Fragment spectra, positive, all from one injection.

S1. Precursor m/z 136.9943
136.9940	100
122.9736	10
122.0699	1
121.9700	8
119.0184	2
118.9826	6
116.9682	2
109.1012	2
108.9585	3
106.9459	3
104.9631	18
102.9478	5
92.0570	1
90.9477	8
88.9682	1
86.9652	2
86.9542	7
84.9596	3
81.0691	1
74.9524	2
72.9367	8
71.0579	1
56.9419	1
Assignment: Reads as inorganic or metal-containing ion. tR 492 s.

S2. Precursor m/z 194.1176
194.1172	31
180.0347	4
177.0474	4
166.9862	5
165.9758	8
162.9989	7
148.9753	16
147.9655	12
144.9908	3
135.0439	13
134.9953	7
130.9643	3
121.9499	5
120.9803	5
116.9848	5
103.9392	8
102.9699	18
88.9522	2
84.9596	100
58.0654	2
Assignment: Ion formula probably C11H16NO2+. The call may need more than this one scan. Much of the strong signal is not assigned to this ion. tR 491 s.

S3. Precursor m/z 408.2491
375.8560	2
295.1667	16	C18H21N3O+•
278.1487	2
277.1526	21
250.1626	3
249.1590	65	C14H21N2O2+
137.0790	4
136.0997	3
136.0755	100	C8H10NO+
136.0512	3
132.0998	2
86.0963	38	C5H12N+
Assignment: Tentatively Tyr-Leu-Ile, CCC(C)C(NC(=O)C(CC(C)C)NC(=O)C(N)Cc1ccc(O)cc1)C(=O)O or a related isomer (C21H33N3O5, [M+H]+). tR 497 s.
Ranked candidates for C21H33N3O5 [M+H]+: Tyr-Leu-Leu, CC(C)CC(NC(=O)C(CC(C)C)NC(=O)C(N)Cc1ccc(O)cc1)C(=O)O: 0.04; Tyr-Leu-Ile, CCC(C)C(NC(=O)C(CC(C)C)NC(=O)C(N)Cc1ccc(O)cc1)C(=O)O: 0.04; Neurotensin 11-13, CCC(C)C(NC(=O)C(N)Cc1ccc(O)cc1)C(=O)NC(CC(C)C)C(=O)O: 0.03; Leu-Tyr-Ile, CCC(C)C(NC(=O)C(Cc1ccc(O)cc1)NC(=O)C(N)CC(C)C)C(=O)O: 0.03; not listed: 0.86

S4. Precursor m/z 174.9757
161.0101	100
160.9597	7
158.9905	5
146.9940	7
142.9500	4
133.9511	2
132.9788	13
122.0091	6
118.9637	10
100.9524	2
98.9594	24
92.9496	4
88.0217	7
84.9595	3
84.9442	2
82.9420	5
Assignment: Reads as inorganic or metal-containing ion. tR 490 s.

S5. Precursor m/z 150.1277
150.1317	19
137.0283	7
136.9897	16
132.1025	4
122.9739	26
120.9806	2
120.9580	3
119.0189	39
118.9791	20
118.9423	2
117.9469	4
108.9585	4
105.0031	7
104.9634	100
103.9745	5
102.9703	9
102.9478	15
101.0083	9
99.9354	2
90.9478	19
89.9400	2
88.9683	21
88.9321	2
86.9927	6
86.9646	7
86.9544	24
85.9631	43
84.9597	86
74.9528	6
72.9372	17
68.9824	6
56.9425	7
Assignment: Ion formula probably C10H16N+. Another ion of the same compound would help confirm this. Much of the strong signal is not assigned to this ion. tR 492 s.

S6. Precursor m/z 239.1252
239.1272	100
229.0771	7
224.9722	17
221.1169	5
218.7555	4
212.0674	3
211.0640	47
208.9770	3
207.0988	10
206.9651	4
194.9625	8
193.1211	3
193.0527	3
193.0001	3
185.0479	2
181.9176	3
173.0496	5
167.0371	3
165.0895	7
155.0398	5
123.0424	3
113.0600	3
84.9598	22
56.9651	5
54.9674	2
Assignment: Neutral losses: CH4O to 207.0988. No formula scored well. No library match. tR 496 s.

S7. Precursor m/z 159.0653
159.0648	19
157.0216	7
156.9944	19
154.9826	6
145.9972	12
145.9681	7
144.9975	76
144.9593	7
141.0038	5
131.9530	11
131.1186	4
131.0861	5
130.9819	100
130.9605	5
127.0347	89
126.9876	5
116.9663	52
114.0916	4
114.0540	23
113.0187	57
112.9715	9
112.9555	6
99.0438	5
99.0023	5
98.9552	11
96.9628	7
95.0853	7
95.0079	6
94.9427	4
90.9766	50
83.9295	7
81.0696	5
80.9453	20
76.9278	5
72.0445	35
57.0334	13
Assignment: Ion formula probably C7H11O4+. May be an in-source fragment. Much of the strong signal is not assigned to this ion. tR 490 s.

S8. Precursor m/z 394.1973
279.1705	3
263.1028	19	C13H15N2O4+
236.1110	4
235.1076	100	C12H15N2O3+
217.0974	7	C12H13N2O2+
190.0855	7	C11H12NO2+
175.0866	15	C10H11N2O+
172.0759	3
132.1017	6	C6H14NO2+
130.0650	8	C9H8N+
120.0808	41	C8H10N+
88.0394	3
86.0965	8	C5H12N+
Assignment: Likely formula C19H27N3O6 ([M+H]+, ion C19H28N3O6+). tR 490 s.
Ranked candidates for C19H27N3O6 [M+H]+: Asp-Phe-Leu, CC(C)CC(NC(=O)C(Cc1ccccc1)NC(=O)C(N)CC(=O)O)C(=O)O: 0.30; Asp-Phe-Ile, CCC(C)C(NC(=O)C(Cc1ccccc1)NC(=O)C(N)CC(=O)O)C(=O)O: 0.18; not listed: 0.52

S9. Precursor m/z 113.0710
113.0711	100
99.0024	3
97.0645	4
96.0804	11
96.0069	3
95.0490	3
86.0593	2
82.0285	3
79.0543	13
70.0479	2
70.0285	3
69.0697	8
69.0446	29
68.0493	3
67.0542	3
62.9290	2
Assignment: Likely formula C5H8N2O ([M+H]+, ion C5H9N2O+). tR 497 s.

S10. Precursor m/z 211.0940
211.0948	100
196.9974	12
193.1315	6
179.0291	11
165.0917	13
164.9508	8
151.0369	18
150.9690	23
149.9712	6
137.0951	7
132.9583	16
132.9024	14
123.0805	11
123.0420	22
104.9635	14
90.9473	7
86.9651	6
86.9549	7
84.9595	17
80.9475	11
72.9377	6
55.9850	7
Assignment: Ion formula C9H16NaO4+; adduct and structure open. Another ion of the same compound would help confirm this. tR 495 s.

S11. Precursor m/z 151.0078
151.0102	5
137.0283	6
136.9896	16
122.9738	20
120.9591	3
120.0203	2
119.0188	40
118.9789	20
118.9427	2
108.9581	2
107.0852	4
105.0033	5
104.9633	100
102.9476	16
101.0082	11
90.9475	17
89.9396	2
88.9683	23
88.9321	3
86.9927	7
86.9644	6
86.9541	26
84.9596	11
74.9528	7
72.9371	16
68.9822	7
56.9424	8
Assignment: Reads as inorganic or metal-containing ion. tR 497 s.

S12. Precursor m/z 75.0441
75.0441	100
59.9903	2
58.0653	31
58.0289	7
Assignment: Ion formula probably C3H7O2+. tR 490 s.

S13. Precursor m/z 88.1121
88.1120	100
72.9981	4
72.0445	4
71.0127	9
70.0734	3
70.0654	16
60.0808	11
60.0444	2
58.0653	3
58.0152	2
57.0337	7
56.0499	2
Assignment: Likely formula C5H13N ([M+H]+, ion C5H14N+). tR 490 s.

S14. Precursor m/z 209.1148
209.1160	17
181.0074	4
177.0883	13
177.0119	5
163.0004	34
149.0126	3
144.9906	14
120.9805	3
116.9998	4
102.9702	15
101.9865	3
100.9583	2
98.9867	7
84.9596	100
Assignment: Ion formula probably C10H18NaO3+. Another ion of the same compound would help confirm this. Much of the strong signal is not assigned to this ion. tR 495 s.

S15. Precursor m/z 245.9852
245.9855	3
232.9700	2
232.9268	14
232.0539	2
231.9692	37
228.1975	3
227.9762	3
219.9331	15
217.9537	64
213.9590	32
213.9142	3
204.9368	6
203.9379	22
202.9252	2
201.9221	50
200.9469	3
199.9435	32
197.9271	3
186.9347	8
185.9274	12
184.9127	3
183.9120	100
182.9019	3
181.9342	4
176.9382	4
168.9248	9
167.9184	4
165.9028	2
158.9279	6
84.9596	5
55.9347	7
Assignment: Reads as inorganic or metal-containing ion. tR 493 s.

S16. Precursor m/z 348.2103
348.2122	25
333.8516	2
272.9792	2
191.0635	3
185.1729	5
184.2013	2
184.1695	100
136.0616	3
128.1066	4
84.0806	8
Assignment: Formula candidates: C19H30N3OS+ 0.51. The first would be C19H29N3OS as [M+H]+. Under C19H30N3OS+: assigned ions: 184.1695 C11H22NO+, 84.0806 C5H10N+. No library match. tR 497 s.

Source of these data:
Species: Mus musculus
Instrument: Q Exactive HF
Material: pancreatic islets
Data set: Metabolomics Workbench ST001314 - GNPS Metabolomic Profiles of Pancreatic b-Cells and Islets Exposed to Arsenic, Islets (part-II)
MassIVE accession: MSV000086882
